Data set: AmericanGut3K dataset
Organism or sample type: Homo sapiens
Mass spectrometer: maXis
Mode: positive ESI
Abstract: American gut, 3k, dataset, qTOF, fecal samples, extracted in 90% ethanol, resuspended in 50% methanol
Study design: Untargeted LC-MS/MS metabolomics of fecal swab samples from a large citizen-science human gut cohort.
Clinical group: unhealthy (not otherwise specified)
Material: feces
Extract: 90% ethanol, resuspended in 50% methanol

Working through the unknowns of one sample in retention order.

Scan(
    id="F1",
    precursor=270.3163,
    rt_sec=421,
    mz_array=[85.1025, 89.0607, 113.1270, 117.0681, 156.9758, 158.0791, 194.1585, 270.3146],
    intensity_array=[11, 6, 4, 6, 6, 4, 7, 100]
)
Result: Ion formula probably C18H40N+. This scan alone may not settle the call.

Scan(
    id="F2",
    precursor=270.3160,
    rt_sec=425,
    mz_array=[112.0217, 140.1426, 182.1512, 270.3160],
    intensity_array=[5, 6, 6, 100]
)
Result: Ion formula probably C18H40N+.

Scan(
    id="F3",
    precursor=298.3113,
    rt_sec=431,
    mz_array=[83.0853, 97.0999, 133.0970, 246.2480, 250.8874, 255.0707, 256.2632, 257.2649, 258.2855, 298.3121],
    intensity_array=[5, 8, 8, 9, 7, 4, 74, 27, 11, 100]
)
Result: Precursor loses C3H6 to 256.2632. Fragments with one fitting formula: 83.0853 C6H11+. No confident formula. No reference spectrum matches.

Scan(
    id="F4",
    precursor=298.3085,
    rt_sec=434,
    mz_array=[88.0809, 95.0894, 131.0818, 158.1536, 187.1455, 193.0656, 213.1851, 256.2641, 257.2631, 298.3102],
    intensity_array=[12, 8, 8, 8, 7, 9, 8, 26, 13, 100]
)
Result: The ion is C19H40NO+. This scan alone may not settle the call.

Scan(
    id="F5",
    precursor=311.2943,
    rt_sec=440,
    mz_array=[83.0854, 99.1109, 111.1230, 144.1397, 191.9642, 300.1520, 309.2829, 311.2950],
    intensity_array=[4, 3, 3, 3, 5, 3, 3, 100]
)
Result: Likely formula C20H38O2 ([M+H]+, ion C20H39O2+).

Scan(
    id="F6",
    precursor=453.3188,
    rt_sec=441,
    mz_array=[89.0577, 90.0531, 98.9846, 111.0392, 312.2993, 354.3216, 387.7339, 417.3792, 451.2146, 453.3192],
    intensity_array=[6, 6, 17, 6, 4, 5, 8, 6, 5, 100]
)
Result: Ion formula probably C24H46NaO6+. This ion alone may not settle the call.

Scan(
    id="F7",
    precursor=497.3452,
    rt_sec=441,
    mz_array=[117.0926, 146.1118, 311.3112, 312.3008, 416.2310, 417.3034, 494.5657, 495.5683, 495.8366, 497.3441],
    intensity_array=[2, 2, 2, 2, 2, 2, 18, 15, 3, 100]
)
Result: Ion formula probably C26H50NaO7+. This ion alone may not settle the call.

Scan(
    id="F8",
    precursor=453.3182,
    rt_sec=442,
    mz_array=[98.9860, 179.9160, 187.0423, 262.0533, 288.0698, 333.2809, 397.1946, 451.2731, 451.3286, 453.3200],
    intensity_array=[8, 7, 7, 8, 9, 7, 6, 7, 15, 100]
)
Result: Ion formula probably C24H46NaO6+. This ion alone may not settle the call.

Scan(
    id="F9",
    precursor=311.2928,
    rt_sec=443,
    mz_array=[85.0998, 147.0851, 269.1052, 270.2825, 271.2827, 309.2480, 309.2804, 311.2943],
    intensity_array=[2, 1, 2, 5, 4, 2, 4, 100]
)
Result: Ion formula probably C20H39O2+. This scan alone may not settle the call.

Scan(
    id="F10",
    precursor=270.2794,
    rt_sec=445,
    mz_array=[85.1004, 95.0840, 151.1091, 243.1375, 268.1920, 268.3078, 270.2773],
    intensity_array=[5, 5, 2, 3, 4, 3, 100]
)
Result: Ion formula probably C17H36NO+.

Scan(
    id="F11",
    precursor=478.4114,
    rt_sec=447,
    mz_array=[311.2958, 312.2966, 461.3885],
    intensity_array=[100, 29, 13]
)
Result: The ion is C26H56NO6+. Much of the strong signal is not assigned to this ion.

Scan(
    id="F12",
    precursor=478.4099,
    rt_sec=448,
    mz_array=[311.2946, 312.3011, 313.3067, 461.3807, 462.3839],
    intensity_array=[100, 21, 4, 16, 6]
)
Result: Precursor loses NH3 to 461.3807. The ion is C26H56NO6+. Much of the strong signal is not assigned to this ion.

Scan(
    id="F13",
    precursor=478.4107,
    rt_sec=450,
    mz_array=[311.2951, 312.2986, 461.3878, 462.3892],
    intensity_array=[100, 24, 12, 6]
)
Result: The ion is C26H56NO6+. Much of the strong signal is not assigned to this ion.

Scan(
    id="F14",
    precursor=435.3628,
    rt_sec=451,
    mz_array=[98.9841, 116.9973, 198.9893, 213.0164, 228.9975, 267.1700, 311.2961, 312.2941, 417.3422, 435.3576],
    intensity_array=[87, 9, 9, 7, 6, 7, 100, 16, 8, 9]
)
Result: Fragment formulas: 267.1700 C12H28O4P+, 98.9841 H4O4P+. Ion formula probably C24H52O4P+.
Structure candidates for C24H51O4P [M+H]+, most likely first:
  49% didodecyl hydrogen phosphate, CCCCCCCCCCCCOP(=O)(O)OCCCCCCCCCCCC
  51% other

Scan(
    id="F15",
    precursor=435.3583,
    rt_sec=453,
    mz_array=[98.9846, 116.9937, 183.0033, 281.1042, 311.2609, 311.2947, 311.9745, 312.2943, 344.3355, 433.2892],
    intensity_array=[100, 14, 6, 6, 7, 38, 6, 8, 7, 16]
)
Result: [M+H]+ of C24H51O4P; a weak lead is Tris(2-ethylhexyl)phosphate, CCCCC(CC)COP(=O)(OCC(CC)CCCC)OCC(CC)CCCC or something close to it. Likely class: Organic phosphoric acids and derivatives. This scan alone may not settle the call.
Structure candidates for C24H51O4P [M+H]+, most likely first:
  35% Tris(2-ethylhexyl)phosphate, CCCCC(CC)COP(=O)(OCC(CC)CCCC)OCC(CC)CCCC
  65% other
